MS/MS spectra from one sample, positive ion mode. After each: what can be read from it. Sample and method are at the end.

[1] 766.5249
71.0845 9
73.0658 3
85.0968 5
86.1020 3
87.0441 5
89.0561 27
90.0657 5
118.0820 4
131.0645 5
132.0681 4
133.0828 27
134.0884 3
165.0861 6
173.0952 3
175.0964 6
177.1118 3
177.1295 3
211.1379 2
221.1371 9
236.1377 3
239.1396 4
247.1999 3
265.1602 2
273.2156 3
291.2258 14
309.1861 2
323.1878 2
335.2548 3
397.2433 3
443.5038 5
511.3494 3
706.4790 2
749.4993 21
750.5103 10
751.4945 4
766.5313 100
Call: The ion is C39H76NO13+. A better scan would help confirm this. Retention time: 2.5 min.

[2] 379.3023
57.0696 6 C4H9+
71.0854 19 C5H11+
73.0628 2
85.1020 8 C6H13+
89.0593 71 C4H9O2+
90.0640 11
99.1138 7
103.0354 6
133.0859 100 C6H13O3+
133.1422 2
135.1031 7
142.1634 4
155.1071 4
177.1104 11 C8H17O4+
178.1092 5
185.1889 12 C12H25O+
227.1052 4
229.2182 4
230.1625 3
239.1495 67 C10H23O6+
240.1537 7
274.2481 3
291.2521 5 C16H35O4+ (C4H8O2 lost)
335.2793 10 C18H39O5+ (C2H4O lost)
361.2393 5
379.3055 88 precursor
Call: Likely formula C20H42O6 ([M+H]+, ion C20H43O6+). Class: Organooxygen compounds. Estimated probability 0.95. Retention time: 2.4 min.
Chance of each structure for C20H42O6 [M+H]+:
2-[2-[2-[2-(2-decoxyethoxy)ethoxy]ethoxy]ethoxy]ethanol, CCCCCCCCCCOCCOCCOCCOCCOCCO, p=30%
CCCCCCCCC(C)OCCOCCOCCOCCOCCO, p=17%
CCCCCCC(C)CCOCCOCCOCCOCCOCCO, p=4%
not listed, p=49%

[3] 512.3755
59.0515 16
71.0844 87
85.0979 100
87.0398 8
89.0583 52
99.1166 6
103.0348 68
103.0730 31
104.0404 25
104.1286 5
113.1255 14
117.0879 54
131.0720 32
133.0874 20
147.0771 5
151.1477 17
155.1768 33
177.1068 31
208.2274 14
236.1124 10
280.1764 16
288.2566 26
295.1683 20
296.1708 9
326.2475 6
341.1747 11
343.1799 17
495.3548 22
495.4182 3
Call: The ion is C25H54NO9+. A better scan would help confirm this. Much of the strong signal is not assigned to this ion. Retention time: 2.5 min.

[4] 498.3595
57.0698 18 C4H9+
59.0490 18 C3H7O+
71.0839 26 C5H11+
73.0630 6 C4H9O+
85.1008 35 C6H13+
87.0441 12 C4H7O2+
89.0590 78 C4H9O2+
99.1141 7
103.0381 100 C4H7O3+
103.0749 28 C5H11O2+
119.0677 5
121.0901 5
131.0724 5
133.0850 24 C6H13O3+
141.1614 13
147.0651 17 C6H11O4+
147.1008 26 C7H15O3+
148.1042 7
163.0932 8
175.0962 8 C8H15O4+
177.1115 13 C8H17O4+
185.1961 5
207.1270 10
209.0957 6 C15H13O+
209.1322 8 C16H17+
229.2113 22
235.1146 18 C10H19O6+
239.1450 6
266.1574 5 C11H24NO6+
273.2450 12
295.1766 11 C13H27O7+
341.1758 26
379.3105 5
436.3220 5 C22H46NO7+ (C2H6O2 lost)
481.3293 10
482.3303 5 C23H48NO9+ (CH4 lost)
Call: Tentatively CCCCCCCCCCOCCOCCOCCOCCOCCOCCOCC(=O)O or a related isomer (C24H48O9, [M+NH4]+). Class: Carboxylic acids and derivatives. Estimated probability 0.70. Retention time: 2.3 min.
Chance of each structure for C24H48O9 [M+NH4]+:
CCCCCCCCCCOCCOCCOCCOCCOCCOCCOCC(=O)O, p=70%
not listed, p=30%

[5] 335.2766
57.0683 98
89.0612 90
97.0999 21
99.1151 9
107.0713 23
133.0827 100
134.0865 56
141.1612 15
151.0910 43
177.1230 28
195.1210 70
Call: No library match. No confident formula. By mass alone: 99.1151 C7H15+, 97.0999 C7H13+, 57.0683 C4H9+. Retention time: 2.4 min.

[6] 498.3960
57.0681 69 C4H9+
59.0466 8
71.0840 39 C5H11+
72.0866 6
73.0667 5
74.0656 4
85.1002 57 C6H13+
87.0409 13
89.0576 100
90.0614 8
92.0794 5
97.0969 6
99.1141 5
113.1246 3
131.0668 5
133.0835 10
142.9343 2
177.1034 3
186.9746 4
245.1936 3
468.9359 4
Call: Likely formula C25H52O8 ([M+NH4]+, ion C25H56NO8+). Class: Organooxygen compounds. A better scan would help confirm this. Estimated probability 0.89. Retention time: 2.5 min.
Chance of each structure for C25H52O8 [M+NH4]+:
CCCCCCCCCCCOCCOCCOCCOCCOCCOCCOCCO, p=42%
not listed, p=58%

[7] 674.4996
71.0859 2 C5H11+
85.0982 2
86.1057 4
89.0576 8
97.0967 1
111.1164 3 C8H15+
117.0892 1 C6H13O2+
131.0738 5
133.0848 3 C6H13O3+
137.0681 4
177.1111 5 C8H17O4+
178.1094 2
179.0474 1 C13H7O+
199.1992 1
243.2322 2 C15H31O2+
244.2265 1 C14H30NO2+
287.2610 5
334.1835 2 C15H28NO7+
408.8055 1
413.3273 1
537.4478 1
550.1954 3
589.1171 2
641.2836 1
657.4727 2 C33H69O12+ (NH3 lost)
657.4989 2
657.5328 1
658.4697 1 C32H68NO12+ (CH4 lost)
658.5075 2
660.4201 1
660.5800 1
674.5024 100 precursor
Call: The ion is C33H72NO12+. Class: Organooxygen compounds. A better scan would help confirm this. Estimated probability 0.92. Retention time: 2.4 min.

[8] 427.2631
183.0972 3 C8H16NaO3+
240.1332 1
267.1553 12 C13H24NaO4+
268.1545 2
353.2278 1
427.2672 100 precursor
Call: Best ion formula, uncertain: C21H40NaO7+. Estimated probability 0.82. Retention time: 2.3 min.

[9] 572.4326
71.0828 6
85.1000 2 C6H13+
89.0592 7 C4H9O2+
117.0926 4
132.0753 4
133.0806 1
141.1578 3
177.1116 6 C8H17O4+
221.0752 1
229.2246 3
230.2256 1
335.2891 4
405.3121 1
415.2545 2 C18H39O10+
416.2601 3
429.0736 1
459.3017 2
496.4036 2
555.4047 36 C28H59O10+ (NH3 lost)
556.4149 6
567.3696 2
572.4363 100 precursor
Call: Likely formula C28H58O10 ([M+NH4]+, ion C28H62NO10+). A better scan would help confirm this. Estimated probability 0.78. Retention time: 2.3 min.
Chance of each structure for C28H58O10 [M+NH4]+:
CCCCCCCCCCOCCOCCOCCOCCOCCOCCOCCOCCOCCO, p=39%
CC(C)CCCCCCCOCCOCCOCCOCCOCCOCCOCCOCCOCCO, p=3%
not listed, p=58%

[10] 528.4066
57.0706 11 C4H9+
71.0865 34 C5H11+
73.0648 9 C4H9O+
85.1015 42 C6H13+
89.0584 100 C4H9O2+
99.1171 19 C7H15+
103.0385 6 C4H7O3+
133.0855 82 C6H13O3+
134.0900 6
135.0884 21
141.1598 7
142.1637 9
177.1061 34
178.1119 27
185.1902 7 C12H25O+
198.9733 4
221.1360 43 C10H21O5+
223.1460 6 C17H19+
229.1727 3
229.2111 62
258.1907 14
265.1648 7 C12H25O6+
273.2323 30
273.2475 23
283.1728 14 C12H27O7+
329.3015 11
348.2472 9
371.2263 10 C16H35O9+
372.2247 7 C15H34NO9+
435.3842 12
467.3495 9
478.3811 5
511.3846 45 C26H55O9+ (NH3 lost)
512.2752 7
512.3762 10 C25H54NO9+ (CH4 lost)
Call: Tentatively CCCCCCCCCCOCCOCCOCCOCCOCCOCCOCCOCCO or a related isomer (C26H54O9, [M+NH4]+). Class: Organooxygen compounds. Estimated probability 0.68. Retention time: 2.4 min.
Chance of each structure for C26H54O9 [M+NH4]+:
CCCCCCCCCCOCCOCCOCCOCCOCCOCCOCCOCCO, p=68%
not listed, p=32%

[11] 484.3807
57.0686 3 C4H9+
71.0834 3
85.0973 2
89.0592 14 C4H9O2+
90.0637 2
113.1307 3 C8H17+
117.0941 4
131.0722 2
133.0851 18 C6H13O3+
134.0919 3
139.1499 2
141.1640 9 C10H21+
143.1535 2
177.1070 11
179.1245 4
229.2109 6
230.2256 1
265.1576 4
273.2383 6
283.1759 4 C12H27O7+
443.7819 2
467.3548 52 C24H51O8+ (NH3 lost)
468.3652 22
469.3628 8
475.8309 5
484.3827 100 precursor
Call: Tentatively CCCCCCCCCCOCCOCCOCCOCCOCCOCCOCCO or a related isomer (C24H50O8, [M+NH4]+). Class: Organooxygen compounds. Estimated probability 0.55. Retention time: 2.4 min.
Chance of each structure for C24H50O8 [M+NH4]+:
CCCCCCCCCCOCCOCCOCCOCCOCCOCCOCCO, p=55%
CC(C)CCCCCCCOCCOCCOCCOCCOCCOCCOCCO, p=6%
not listed, p=39%

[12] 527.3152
89.0198 7
89.0624 20
97.0082 12
109.0968 12
127.0322 13
169.0452 31 C6H10NaO4+
170.0471 15
171.0468 13
183.0931 18
187.0536 21
188.0561 3
211.1300 100
212.1336 25
329.1521 7
339.1702 8
357.1877 23
358.1963 7
381.2632 56
382.2546 18
466.2974 9
527.3165 18 precursor
Call: Likely Rha-C10-C10, CCCCCCCC(CC(=O)O)OC(=O)CC(CCCCCCC)OC1OC(C)C(O)C(O)C1O or a close isomer (C26H48O9, [M+Na]+). Class: Fatty Acyls. A better scan would help confirm this. Estimated probability 0.76. Retention time: 2.4 min.
Chance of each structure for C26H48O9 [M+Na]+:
Rha-C10-C10, CCCCCCCC(CC(=O)O)OC(=O)CC(CCCCCCC)OC1OC(C)C(O)C(O)C1O, p=76%
not listed, p=24%

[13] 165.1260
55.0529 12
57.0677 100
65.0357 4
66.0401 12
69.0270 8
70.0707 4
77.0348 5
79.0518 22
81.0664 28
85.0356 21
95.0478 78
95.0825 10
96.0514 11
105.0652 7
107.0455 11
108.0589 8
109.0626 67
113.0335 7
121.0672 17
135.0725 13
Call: Best ion formula, uncertain: C11H17O+. Much of the strong signal is not assigned to this ion. Retention time: 2.3 min.

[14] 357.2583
57.0321 40 C3H5O+
57.0693 9 C4H9+
59.0457 8
69.0679 20
71.0489 7 C4H7O+
71.0828 6
81.0672 2
83.0467 9
85.0973 11
95.0918 11
97.0649 3 C6H9O+
97.0964 2
102.0899 11
111.1138 24
121.0952 2
125.1002 5
126.1349 4
131.0723 5
135.1165 55 C10H15+
136.1203 7
142.0526 12
153.1264 46 C10H17O+
154.1305 7
171.1414 6
172.1378 3
221.1258 4
233.1995 5
357.2621 100 precursor
Call: Best ion formula, uncertain: C20H37O5+. A better scan would help confirm this. Estimated probability 0.66. Retention time: 2.4 min.

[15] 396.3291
57.0683 100 C4H9+
58.0734 37
71.0848 42 C5H11+
73.0613 3
85.1004 15 C6H13+
89.0595 38 C4H9O2+
253.1074 6
Call: Best ion formula, uncertain: C20H46NO6+. Class: Organooxygen compounds. Estimated probability 0.72. Retention time: 2.4 min.
Chance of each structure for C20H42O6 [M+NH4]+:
2-[2-[2-[2-(2-decoxyethoxy)ethoxy]ethoxy]ethoxy]ethanol, CCCCCCCCCCOCCOCCOCCOCCOCCO, p=17%
CCCCCCCCOCCOCCOCCOCCOCCOCC, p=6%
CCCCC(CC)COCCOCCOCCOCCOCCOCC (in silico), p=4%
not listed, p=73%

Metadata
Sample origin: Antarctic bacteria
Instrument: Agilent QTOF
Sample metadata: medium: CGA; treatment: sodium nitroprusside (SNP)
Dataset: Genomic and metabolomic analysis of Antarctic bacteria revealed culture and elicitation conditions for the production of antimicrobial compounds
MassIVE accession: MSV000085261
